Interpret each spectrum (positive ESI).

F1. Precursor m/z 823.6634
765.5966 (18) | 764.5939 (43) = C43H84NNaO6P+ | 641.6044 (37) | 640.6011 (100) | 146.9819 (15) = C2H5NaO4P+
Interpretation: C46H93N2NaO6P+; most likely C46H93N2O6P as [M+Na]+. No structure assigned. Likely class: Sphingolipids. RT 23.5 min.

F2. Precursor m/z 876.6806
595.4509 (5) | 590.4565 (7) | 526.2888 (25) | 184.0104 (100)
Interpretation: Tentative composition C52H95NO7P+. A better scan would help confirm this. Some main peaks are unassigned, so the spectrum may be mixed. RT 23.5 min.

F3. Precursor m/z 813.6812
795.6279 (23) | 784.2474 (9) | 783.3792 (11) | 753.5842 (5) | 689.6396 (5) | 184.0163 (100) = C7H7NO3P+
Interpretation: Tentative composition C47H94N2O6P+. A better scan would help confirm this. RT 23.6 min.

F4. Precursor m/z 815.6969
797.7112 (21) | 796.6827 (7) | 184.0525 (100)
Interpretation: A weak lead: SM 42:1;O2, C47H95N2O6P, [M+H]+. RT 23.6 min.

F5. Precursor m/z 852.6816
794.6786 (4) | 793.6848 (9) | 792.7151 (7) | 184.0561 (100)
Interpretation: The ion is C50H95NO7P+. A better scan would help confirm this. RT 23.7 min.

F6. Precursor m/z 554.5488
554.5511 (100) = precursor | 312.2982 (4) | 311.2946 (25) = C20H39O2+ | 299.3140 (2) | 298.3106 (10) = C19H40NO+ | 288.2899 (1) = C17H38NO2+ | 283.2635 (8) = C18H35O2+ | 271.2827 (4) | 270.2793 (33) = C17H36NO+
Interpretation: Tentative composition C35H72NO3+. A better scan would help confirm this. RT 23.8 min.

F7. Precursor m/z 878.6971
878.6870 (18) | 820.7325 (13) | 819.6974 (33) = C51H96O5P+ | 818.7335 (87) | 817.8372 (9) | 695.6448 (5) = C44H88O3P+ | 694.6888 (6) | 592.5990 (5) | 184.0648 (100)
Interpretation: Tentative composition C52H97NO7P+. A better scan would help confirm this. RT 23.8 min.

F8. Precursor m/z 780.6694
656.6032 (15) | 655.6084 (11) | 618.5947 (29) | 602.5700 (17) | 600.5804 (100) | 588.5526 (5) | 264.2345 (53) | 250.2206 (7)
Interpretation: The ion is C47H90NO7+. A better scan would help confirm this. RT 23.9 min.

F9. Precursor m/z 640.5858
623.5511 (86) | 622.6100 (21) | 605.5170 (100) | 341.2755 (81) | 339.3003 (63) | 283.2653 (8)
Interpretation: Tentative composition C39H78NO5+. Some main peaks are unassigned, so the spectrum may be mixed. RT 24.1 min.

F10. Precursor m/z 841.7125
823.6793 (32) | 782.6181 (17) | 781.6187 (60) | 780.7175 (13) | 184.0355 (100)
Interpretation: Tentative composition C49H98N2O6P+. A better scan would help confirm this. RT 24.2 min.

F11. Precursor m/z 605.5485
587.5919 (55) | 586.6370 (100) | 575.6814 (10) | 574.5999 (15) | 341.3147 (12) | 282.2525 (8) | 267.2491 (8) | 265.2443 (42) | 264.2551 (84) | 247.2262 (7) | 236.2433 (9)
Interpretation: Tentative composition C39H73O4+. A better scan would help confirm this. Some main peaks are unassigned, so the spectrum may be mixed. RT 24.2 min.

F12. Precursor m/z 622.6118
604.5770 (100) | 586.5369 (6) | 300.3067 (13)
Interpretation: Tentative composition C40H80NO3+. RT 24.3 min.

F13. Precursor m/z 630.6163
612.6062 (100) = C42H78NO+ | 600.6238 (17) | 282.2576 (6) | 264.2711 (66)
Interpretation: C42H80NO2+; most likely C42H81NO3 as [M+H-H2O]+. No structure assigned. A better scan would help confirm this. RT 24.3 min.

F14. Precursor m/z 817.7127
799.7318 (11) | 758.6129 (38) | 184.0289 (100) = C8H9O3P+•
Interpretation: C47H98N2O6P+; most likely C47H97N2O6P as [M+H]+. No structure assigned. Likely class: Sphingolipids. A better scan would help confirm this. RT 24.3 min.

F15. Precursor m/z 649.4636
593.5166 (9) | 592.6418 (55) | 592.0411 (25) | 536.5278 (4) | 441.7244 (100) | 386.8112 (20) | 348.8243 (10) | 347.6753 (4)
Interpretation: Tentative composition C42H64O3P+. The selected precursor is its M+2 isotope peak. RT 24.5 min.

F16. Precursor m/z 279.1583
149.0233 (100) = C8H5O3+
Interpretation: C16H23O4+; most likely C16H22O4 as [M+H]+. No structure assigned. Likely class: Benzene and substituted derivatives. A better scan would help confirm this. RT 24.5 min.
Structure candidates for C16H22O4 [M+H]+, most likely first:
  25% Dibutyl phthalate, CCCCOC(=O)c1ccccc1C(=O)OCCCC
  7% Diisobutyl phthalate, CC(C)COC(=O)c1ccccc1C(=O)OCC(C)C
  5% Octyl hydrogen phthalate, CCCCCCCCOC(=O)c1ccccc1C(=O)O
  63% not listed

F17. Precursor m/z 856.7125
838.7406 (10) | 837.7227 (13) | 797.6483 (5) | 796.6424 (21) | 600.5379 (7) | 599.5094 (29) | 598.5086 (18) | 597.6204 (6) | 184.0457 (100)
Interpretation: Tentative composition C50H99NO7P+. A better scan would help confirm this. RT 24.5 min.

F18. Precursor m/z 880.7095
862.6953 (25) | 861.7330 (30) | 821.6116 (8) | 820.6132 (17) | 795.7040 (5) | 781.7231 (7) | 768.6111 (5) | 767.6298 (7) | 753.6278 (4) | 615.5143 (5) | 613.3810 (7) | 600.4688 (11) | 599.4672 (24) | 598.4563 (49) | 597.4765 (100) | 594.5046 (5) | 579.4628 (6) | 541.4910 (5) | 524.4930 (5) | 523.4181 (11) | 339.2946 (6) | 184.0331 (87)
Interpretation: Tentative composition C52H99NO7P+. A better scan would help confirm this. RT 24.6 min.

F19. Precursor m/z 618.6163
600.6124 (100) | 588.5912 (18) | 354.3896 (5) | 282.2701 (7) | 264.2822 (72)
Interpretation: Tentative composition C41H80NO2+. RT 24.8 min.

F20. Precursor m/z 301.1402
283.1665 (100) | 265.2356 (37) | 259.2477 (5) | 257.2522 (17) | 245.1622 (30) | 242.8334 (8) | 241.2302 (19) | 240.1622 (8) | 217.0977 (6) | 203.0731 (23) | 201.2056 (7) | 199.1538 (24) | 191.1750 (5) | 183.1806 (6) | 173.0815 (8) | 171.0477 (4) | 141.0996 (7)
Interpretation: Tentative composition C16H22NaO4+. RT 24.8 min.

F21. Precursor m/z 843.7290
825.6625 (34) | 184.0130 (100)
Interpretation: Probably SM 44:1;O2, C49H100N2O6P, as [M]+. RT 24.9 min.

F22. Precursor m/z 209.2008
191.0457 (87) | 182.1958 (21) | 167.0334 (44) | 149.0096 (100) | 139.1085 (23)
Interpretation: The ion is C13H25N2+. A better scan would help confirm this. Some main peaks are unassigned, so the spectrum may be mixed. RT 24.9 min.

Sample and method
Species: Homo sapiens
Preparation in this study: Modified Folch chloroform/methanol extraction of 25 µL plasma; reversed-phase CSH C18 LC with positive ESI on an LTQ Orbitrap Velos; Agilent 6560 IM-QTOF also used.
Extract: modified Folch chloroform/methanol
Method: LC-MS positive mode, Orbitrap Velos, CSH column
Material: plasma
Study: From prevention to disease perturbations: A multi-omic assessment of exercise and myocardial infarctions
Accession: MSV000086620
